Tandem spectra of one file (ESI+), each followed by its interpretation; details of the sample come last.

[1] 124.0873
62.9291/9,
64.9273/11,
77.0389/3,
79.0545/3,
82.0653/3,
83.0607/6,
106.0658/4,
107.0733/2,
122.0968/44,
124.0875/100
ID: Best ion formula, uncertain: C6H10N3+. tR 26.0 min.

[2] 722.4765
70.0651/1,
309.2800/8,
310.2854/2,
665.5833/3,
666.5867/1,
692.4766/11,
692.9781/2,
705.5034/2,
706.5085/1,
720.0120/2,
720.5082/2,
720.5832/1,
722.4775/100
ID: Fragments with one fitting formula: 70.0651 C4H8N+. Candidate ion formulas, none certain: C40H69NO8P+ (score 0.19, explains 45%). tR 26.1 min.

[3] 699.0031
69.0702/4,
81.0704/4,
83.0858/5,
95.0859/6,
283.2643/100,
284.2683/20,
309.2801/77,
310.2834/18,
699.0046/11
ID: Fragments with one fitting formula: 95.0859 C7H11+, 83.0858 C6H11+. tR 26.2 min.

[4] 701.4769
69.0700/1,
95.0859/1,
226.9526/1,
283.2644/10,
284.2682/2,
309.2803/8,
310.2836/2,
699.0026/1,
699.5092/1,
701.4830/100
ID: Fragments with one fitting formula: 95.0859 C7H11+, 69.0700 C5H9+. tR 26.2 min.

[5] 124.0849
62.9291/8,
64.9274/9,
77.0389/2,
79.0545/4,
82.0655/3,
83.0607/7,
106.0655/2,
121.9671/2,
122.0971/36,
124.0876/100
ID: No confident match or formula. tR 26.4 min.

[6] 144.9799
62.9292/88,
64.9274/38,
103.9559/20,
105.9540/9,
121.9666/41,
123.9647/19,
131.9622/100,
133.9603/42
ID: Reads as inorganic or metal-containing ion. Confidence 0.80. tR 26.5 min.

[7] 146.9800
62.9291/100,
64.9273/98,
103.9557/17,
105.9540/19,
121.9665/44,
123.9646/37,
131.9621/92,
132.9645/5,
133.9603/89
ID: Reads as inorganic or metal-containing ion. Confidence 0.80. tR 26.5 min.

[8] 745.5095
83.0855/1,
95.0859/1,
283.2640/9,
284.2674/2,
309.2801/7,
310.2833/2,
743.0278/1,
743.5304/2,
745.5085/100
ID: Fragments with one fitting formula: 95.0859 C7H11+, 83.0855 C6H11+. tR 26.6 min.

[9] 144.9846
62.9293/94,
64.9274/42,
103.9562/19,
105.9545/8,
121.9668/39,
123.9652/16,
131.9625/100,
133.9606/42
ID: Reads as inorganic or metal-containing ion. Confidence 0.80. tR 26.9 min.

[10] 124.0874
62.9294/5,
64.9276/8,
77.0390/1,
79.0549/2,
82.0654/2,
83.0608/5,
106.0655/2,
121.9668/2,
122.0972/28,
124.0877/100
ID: Best ion formula, uncertain: C6H10N3+. tR 27.0 min.

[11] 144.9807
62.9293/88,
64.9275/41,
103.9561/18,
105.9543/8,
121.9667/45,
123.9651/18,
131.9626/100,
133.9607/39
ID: Reads as inorganic or metal-containing ion. Confidence 0.80. tR 27.1 min.

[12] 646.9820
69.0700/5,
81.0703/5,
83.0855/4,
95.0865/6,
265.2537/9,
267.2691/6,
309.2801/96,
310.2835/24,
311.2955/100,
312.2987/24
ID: Fragments with one fitting formula: 95.0865 C7H11+, 81.0703 C6H9+, 69.0700 C5H9+. tR 27.3 min.

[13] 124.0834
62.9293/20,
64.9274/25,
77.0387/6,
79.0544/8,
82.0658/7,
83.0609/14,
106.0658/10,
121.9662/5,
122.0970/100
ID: Unknown. tR 27.3 min.

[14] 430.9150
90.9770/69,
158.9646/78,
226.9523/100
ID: Reads as inorganic or metal-containing ion. Confidence 0.80. tR 27.4 min.

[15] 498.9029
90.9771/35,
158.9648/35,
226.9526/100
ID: Reads as salt cluster ion (C7H3O10F6Na6+). Confidence 0.96. tR 27.4 min.

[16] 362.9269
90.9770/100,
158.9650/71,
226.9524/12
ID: Reads as salt cluster ion (C5H5O10Na6+). Confidence 0.94. tR 27.4 min.

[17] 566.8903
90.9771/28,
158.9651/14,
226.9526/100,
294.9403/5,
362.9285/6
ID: Reads as inorganic or metal-containing ion. Confidence 0.80. tR 27.4 min.

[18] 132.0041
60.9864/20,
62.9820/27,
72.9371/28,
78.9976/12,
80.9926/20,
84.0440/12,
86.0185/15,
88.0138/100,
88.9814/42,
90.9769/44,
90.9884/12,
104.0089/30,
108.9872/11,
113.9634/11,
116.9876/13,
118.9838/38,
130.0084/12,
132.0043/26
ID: Losses from the precursor: CO to 104.0089, CO2 to 88.0138. tR 27.8 min.

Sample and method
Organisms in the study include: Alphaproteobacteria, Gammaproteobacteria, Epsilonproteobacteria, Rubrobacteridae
Acquired on: maXis
Preparation in this study: Cultures (100 mL, mostly ASW/HD 1:10) grown 3-5 days; biomass extracted with acetone, reconstituted in acetonitrile; UPLC C18 column, positive ESI, Bruker maXis HD QToF, data-dependent MS/MS.
Sample: method: C18 reversed phase, positive ESI, maXis QToF; material: bacterial cells; extract: acetone extract of biomass
Title: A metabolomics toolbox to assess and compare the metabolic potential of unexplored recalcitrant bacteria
